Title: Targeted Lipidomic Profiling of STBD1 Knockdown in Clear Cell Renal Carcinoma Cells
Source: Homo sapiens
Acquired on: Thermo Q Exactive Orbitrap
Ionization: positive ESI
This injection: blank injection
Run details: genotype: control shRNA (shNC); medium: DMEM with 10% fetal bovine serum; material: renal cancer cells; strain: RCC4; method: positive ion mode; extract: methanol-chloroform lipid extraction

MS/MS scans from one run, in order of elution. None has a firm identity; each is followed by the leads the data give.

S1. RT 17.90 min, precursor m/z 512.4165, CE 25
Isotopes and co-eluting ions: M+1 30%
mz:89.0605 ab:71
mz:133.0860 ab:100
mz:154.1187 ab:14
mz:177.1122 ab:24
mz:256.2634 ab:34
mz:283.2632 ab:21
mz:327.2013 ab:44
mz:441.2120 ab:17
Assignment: Best ion formula, uncertain: C26H58NO8+. The call may need more than this one scan.
Peak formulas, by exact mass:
  177.1122: C8H17O4+
  133.0860: C6H13O3+
  89.0605: C4H9O2+
Possible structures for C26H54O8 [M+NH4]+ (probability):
  Dodecylheptaglycol, CCCCCCCCCCCCOCCOCCOCCOCCOCCOCCOCCO: 44%
  not listed: 56%

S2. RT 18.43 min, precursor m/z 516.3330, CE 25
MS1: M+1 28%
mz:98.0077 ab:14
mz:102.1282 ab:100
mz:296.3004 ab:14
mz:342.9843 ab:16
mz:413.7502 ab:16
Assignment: Low-mass fragments fit 102.1282 C6H16N+. Tentative formulas, best first: C30H46NO6+ 0.15. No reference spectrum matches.

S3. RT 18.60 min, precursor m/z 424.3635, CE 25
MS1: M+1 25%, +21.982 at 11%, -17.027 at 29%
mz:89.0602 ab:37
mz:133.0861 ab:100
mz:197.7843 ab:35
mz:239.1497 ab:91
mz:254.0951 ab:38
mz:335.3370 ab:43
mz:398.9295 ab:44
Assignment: Tentatively Laureth-5, CCCCCCCCCCCCOCCOCCOCCOCCOCCO or a related isomer (C22H46O6, [M+NH4]+).
Peak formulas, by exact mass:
  239.1497: C10H23O6+ loss of C12H27N
Possible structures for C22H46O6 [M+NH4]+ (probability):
  Laureth-5, CCCCCCCCCCCCOCCOCCOCCOCCOCCO: 51%
  not listed: 49%

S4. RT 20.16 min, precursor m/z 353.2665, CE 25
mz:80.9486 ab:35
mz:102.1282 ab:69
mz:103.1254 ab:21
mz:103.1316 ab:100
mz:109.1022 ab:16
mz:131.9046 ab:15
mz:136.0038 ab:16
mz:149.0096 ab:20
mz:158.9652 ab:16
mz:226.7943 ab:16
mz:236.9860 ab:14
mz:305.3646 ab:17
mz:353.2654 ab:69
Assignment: Low-mass fragments fit 109.1022 C8H13+, 102.1282 C6H16N+. No confident formula. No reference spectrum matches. The spectrum may be mixed.

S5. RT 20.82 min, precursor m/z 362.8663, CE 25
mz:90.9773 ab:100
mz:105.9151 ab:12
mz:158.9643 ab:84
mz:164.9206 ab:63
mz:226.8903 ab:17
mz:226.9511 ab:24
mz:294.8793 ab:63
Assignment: Reads as inorganic or metal-containing ion. The spectrum may be mixed.

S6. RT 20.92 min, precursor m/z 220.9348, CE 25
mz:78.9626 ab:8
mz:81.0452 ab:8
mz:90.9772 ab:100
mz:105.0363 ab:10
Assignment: Reads as inorganic or metal-containing ion.

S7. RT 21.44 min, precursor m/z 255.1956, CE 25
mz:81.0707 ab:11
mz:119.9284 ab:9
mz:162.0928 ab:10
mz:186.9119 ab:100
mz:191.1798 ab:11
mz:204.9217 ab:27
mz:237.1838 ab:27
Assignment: Ion formula C15H27O3+; adduct and structure open. Another ion of the same compound would help confirm this. Much of the strong signal is not assigned to this ion. The spectrum may be mixed.

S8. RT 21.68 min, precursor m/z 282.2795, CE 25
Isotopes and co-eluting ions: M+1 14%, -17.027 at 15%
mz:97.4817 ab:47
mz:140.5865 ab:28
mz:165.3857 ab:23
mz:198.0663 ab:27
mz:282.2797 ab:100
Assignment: Best ion formula, uncertain: C18H36NO+. A better scan would help confirm this. Much of the strong signal is not assigned to this ion.

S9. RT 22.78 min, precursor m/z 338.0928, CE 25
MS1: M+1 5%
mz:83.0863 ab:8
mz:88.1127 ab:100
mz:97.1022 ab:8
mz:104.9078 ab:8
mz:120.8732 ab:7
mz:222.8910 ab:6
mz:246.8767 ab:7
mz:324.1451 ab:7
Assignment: Low-mass fragments fit 97.1022 C7H13+, 88.1127 C5H14N+, 83.0863 C6H11+. No confident formula. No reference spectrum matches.

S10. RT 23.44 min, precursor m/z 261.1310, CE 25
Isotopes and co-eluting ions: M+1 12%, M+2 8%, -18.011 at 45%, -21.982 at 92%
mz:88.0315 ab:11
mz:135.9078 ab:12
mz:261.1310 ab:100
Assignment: Best ion formula, uncertain: C10H22NaO6+. Another ion of the same compound would help confirm this.

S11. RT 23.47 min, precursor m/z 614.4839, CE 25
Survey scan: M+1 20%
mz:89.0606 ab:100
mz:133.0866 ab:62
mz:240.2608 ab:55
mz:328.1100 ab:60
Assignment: Tentatively CCCCCCCCCCCCCOCCOCCOCCOCCOCCOCCOCCOCCOCCO or a related isomer (C31H64O10, [M+NH4]+).
Peak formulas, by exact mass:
  133.0866: C6H13O3+
  89.0606: C4H9O2+
Possible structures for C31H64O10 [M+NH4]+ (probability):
  CCCCCCCCCCCCCOCCOCCOCCOCCOCCOCCOCCOCCOCCO: 35%
  not listed: 65%
